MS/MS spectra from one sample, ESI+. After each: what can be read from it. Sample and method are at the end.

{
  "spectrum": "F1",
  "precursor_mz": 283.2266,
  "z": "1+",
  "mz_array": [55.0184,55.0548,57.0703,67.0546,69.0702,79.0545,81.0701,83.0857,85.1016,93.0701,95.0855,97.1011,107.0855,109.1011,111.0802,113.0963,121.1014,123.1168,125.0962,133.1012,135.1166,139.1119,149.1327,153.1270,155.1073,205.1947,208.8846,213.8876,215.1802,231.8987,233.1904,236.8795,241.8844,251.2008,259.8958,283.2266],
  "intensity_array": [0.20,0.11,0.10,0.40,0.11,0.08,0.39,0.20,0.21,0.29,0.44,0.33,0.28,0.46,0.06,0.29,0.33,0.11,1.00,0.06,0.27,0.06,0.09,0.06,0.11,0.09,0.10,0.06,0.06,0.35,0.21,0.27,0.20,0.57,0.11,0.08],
  "assignment": ["C3H3O+","C4H7+","C4H9+","C5H7+","C5H9+","C6H7+","C6H9+","C6H11+","C6H13+","C7H9+","C7H11+","C7H13+","C8H11+","C8H13+","C7H11O+","C7H13O+","C9H13+","C9H15+","C8H13O+","C10H13+","C10H15+","C9H15O+","C11H17+","C10H17O+","C9H15O2+","C15H25+ loss of C2H6O3","","","C16H23+ loss of CH8O3","","C16H25O+ loss of CH6O2","","","C16H27O2+ loss of CH4O","","C17H31O3+ (precursor)"]
}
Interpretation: Tentatively the lipid FA 16:2;O methyl ester (C17H30O3, [M+H]+). (p = 0.59). It comes off at 430 s.

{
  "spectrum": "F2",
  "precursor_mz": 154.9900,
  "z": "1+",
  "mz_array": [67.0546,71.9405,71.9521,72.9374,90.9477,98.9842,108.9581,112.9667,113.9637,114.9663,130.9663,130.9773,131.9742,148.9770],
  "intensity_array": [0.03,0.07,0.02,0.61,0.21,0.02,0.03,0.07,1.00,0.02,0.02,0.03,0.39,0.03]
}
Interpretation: Likely inorganic or metal-containing ion. (p = 0.80). It comes off at 419 s.

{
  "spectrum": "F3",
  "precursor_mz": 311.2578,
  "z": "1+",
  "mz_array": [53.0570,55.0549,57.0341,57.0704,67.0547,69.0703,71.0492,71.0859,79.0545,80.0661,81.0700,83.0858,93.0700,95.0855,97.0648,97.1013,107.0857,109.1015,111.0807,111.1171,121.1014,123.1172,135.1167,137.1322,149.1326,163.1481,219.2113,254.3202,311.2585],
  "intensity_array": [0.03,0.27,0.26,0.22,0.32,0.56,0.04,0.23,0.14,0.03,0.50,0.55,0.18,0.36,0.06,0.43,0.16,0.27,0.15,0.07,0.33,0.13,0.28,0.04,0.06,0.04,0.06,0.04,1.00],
  "assignment": ["","C4H7+","C3H5O+","C4H9+","C5H7+","C5H9+","C4H7O+","C5H11+","C6H7+","","C6H9+","C6H11+","C7H9+","C7H11+","C6H9O+","C7H13+","C8H11+","C8H13+","C7H11O+","C8H15+","C9H13+","C9H15+","C10H15+","C10H17+","C11H17+","C12H19+","C16H27+ loss of C3H8O3","","C19H35O3+ (precursor)"]
}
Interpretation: Likely formula C19H36O4 ([M+H-H2O]+, ion C19H35O3+). Likely class: Glycerolipids. (p = 0.89). It comes off at 425 s.

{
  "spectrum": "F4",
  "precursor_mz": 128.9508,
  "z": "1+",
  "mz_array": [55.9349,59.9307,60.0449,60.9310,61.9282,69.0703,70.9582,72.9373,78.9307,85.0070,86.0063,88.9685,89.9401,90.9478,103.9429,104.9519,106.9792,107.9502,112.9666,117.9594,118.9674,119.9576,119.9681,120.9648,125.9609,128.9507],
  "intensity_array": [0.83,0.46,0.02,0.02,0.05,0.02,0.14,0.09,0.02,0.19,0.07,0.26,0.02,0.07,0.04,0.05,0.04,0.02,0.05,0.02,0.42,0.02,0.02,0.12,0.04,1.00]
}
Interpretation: Likely inorganic or metal-containing ion. (p = 0.80). It comes off at 429 s.

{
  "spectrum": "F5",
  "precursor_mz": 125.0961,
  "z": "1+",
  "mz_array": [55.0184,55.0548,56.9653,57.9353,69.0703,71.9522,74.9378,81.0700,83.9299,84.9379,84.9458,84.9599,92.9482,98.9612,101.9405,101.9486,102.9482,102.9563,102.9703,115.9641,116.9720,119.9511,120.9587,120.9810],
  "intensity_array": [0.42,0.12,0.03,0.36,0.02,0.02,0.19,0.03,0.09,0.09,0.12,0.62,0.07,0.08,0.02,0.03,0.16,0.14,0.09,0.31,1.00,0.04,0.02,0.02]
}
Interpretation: Composition C8H13O+; not identified further. Much of the strong signal is not assigned to this ion. It comes off at 430 s.

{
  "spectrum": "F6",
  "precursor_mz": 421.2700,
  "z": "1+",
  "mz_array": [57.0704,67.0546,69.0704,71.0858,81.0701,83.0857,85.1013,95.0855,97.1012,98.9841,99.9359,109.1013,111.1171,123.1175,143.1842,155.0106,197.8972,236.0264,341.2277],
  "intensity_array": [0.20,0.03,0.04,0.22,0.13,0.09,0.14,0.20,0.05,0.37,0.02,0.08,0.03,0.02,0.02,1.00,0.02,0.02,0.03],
  "assignment": ["C4H9+","","C5H9+","C5H11+","C6H9+","C6H11+","C6H13+","C7H11+","C7H13+","H4O4P+","","C8H13+","","","","C3H8O5P+","","",""]
}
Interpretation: Ion formula probably C21H42O6P+. Likely class: Glycerophospholipids. (p = 0.74). It comes off at 423 s.
Chance of each structure for C21H41O6P [M+H]+: CPA(18:0/0:0), CCCCCCCCCCCCCCCCCC(=O)OCC1COP(=O)(O)O1, p=0.41; not listed, p=0.59

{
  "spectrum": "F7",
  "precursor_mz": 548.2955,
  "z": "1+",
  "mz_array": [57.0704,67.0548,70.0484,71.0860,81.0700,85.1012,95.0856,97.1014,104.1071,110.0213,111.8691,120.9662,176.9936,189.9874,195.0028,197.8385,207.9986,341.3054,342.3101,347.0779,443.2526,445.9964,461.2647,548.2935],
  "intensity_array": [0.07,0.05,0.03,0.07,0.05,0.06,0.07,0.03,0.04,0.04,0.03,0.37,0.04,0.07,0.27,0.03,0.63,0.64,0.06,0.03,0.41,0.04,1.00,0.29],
  "assignment": ["C4H9+","C5H7+","","C5H11+","C6H9+","C6H13+","C7H11+","","C5H14NO+","C3H5NNaO2+","","","","C3H6NNaO5P+","C3H9NaO6P+","","C3H8NNaO6P+","C21H41O3+","","","C21H41NaO6P+","","","C24H48NNaO9P+ (precursor)"]
}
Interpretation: Tentatively the lipid LPS 18:0 (C24H48NO9P, [M+Na]+). (p = 0.53). It comes off at 422 s.

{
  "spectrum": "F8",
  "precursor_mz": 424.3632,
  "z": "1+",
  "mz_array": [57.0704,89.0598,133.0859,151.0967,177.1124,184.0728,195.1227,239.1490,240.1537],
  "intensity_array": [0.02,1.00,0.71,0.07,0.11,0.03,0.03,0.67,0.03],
  "assignment": ["","","","C6H15O4+","","","","C10H23O6+",""]
}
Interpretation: [M+NH4]+ of C22H46O6; probably Laureth-5, CCCCCCCCCCCCOCCOCCOCCOCCOCCO or a near isomer. Likely class: Organooxygen compounds. (p = 0.78). It comes off at 422 s.
Chance of each structure for C22H46O6 [M+NH4]+: Laureth-5, CCCCCCCCCCCCOCCOCCOCCOCCOCCO, p=0.49; CCCCCCCCCCC(C)OCCOCCOCCOCCOCCO, p=0.17; CCCCCCCCCC(CC)OCCOCCOCCOCCOCCO, p=0.09; CCCCCCCC(CCCC)OCCOCCOCCOCCOCCO, p=0.04; not listed, p=0.21

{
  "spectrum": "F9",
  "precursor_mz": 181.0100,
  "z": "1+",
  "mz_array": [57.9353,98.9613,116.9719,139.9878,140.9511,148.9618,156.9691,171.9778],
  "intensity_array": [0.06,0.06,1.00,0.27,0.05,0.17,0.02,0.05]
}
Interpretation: Likely inorganic or metal-containing ion. (p = 0.80). It comes off at 425 s.

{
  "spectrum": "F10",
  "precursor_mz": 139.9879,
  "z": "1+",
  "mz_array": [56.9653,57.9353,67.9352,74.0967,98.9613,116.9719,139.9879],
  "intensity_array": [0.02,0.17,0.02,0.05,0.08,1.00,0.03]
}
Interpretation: Likely inorganic or metal-containing ion. A better scan would help confirm this. (p = 0.78). It comes off at 427 s.

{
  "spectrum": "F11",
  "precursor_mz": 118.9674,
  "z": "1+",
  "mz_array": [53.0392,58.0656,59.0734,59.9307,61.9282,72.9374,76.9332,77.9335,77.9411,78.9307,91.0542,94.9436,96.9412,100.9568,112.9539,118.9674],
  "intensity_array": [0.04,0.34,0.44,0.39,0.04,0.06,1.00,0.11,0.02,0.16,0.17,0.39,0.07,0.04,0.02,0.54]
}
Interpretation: Likely inorganic or metal-containing ion. (p = 0.80). It comes off at 422 s.

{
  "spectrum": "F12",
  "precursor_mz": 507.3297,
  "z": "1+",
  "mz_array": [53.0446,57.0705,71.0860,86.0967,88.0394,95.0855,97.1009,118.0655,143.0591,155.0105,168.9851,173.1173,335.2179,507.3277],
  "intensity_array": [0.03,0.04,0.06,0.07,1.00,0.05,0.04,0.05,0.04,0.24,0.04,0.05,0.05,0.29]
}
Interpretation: Ion formula probably C27H48NaO7+. The call may need more than this one scan. Much of the strong signal is not assigned to this ion. It comes off at 429 s.

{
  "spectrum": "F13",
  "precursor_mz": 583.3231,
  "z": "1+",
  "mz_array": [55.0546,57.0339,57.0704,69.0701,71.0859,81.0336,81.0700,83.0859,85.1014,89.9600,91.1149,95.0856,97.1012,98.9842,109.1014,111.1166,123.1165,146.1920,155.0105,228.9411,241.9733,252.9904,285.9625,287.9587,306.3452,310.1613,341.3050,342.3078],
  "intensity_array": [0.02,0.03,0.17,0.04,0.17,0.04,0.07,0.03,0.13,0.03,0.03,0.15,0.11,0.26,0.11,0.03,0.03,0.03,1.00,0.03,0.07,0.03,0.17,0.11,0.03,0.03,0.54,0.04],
  "assignment": ["","","C4H9+","C5H9+","C5H11+","","C6H9+","","C6H13+","","","C7H11+","C7H13+","H4O4P+","C8H13+","","","","C3H8O5P+","","","","","","","","C21H41O3+",""]
}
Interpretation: Likely the lipid LPI 18:0 (C27H53O12P, [M+H-H2O]+). (p = 0.80). It comes off at 421 s.

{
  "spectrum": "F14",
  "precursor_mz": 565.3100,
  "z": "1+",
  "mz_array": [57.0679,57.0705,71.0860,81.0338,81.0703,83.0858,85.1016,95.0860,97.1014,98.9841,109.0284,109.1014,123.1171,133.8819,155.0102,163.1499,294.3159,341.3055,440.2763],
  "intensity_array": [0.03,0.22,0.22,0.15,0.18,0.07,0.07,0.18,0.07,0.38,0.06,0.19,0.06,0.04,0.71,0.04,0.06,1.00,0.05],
  "assignment": ["","C4H9+","C5H11+","C5H5O+","C6H9+","C6H11+","C6H13+","C7H11+","C7H13+","H4O4P+","C6H5O2+","C8H13+","C9H15+","","C3H8O5P+","","","C21H41O3+",""]
}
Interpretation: Likely the lipid LPI 18:0 (C27H53O12P, [M+H-2H2O]+). (p = 0.72). It comes off at 429 s.

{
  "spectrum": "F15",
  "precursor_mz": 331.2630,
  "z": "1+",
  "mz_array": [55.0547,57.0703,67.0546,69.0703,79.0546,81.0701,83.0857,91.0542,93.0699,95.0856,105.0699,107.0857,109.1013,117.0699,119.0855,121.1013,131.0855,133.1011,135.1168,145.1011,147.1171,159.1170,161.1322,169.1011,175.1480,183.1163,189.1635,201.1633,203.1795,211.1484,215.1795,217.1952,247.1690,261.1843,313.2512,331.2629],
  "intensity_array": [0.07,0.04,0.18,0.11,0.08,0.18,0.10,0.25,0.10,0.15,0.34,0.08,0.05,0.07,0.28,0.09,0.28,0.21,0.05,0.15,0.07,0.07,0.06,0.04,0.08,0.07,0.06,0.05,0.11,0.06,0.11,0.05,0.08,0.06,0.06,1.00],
  "assignment": ["C4H7+","C4H9+","C5H7+","C5H9+","C6H7+","C6H9+","C6H11+","C7H7+","C7H9+","C7H11+","C8H9+","C8H11+","C8H13+","C9H9+","C9H11+","C9H13+","C10H11+","C10H13+","C10H15+","C11H13+","C11H15+","C12H15+","C12H17+","C13H13+","C13H19+","","C14H21+","C15H21+","C15H23+","","C16H23+","C16H25+","C16H23O2+ loss of C6H12","C17H25O2+ loss of C5H10","","C22H35O2+ (precursor)"]
}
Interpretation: Likely formula C22H34O2 ([M+H]+, ion C22H35O2+). Likely class: Fatty Acyls. (p = 0.81). It comes off at 424 s.

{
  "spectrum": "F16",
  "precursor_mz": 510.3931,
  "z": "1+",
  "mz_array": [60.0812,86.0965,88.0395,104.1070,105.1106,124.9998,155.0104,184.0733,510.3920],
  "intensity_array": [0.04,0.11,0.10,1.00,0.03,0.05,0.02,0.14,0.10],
  "assignment": ["","C5H12N+","C3H6NO2+","C5H14NO+","","C2H6O4P+","","C5H15NO4P+","C26H57NO6P+ (precursor)"]
}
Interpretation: Likely formula C26H56NO6P ([M+H]+, ion C26H57NO6P+). Likely class: Glycerophospholipids. (p = 0.90). It comes off at 423 s.

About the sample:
Organism: Mus musculus
MS platform: Q Exactive
Preparation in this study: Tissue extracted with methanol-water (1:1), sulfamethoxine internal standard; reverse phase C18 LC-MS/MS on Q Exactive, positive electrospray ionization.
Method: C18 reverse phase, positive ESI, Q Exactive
Sex: female
Material: uterine cervix
Extract: methanol-water (1:1)
Title: ABX 3D Mouse Plates 17-21
Keywords: Antibiotics, mouse models
MassIVE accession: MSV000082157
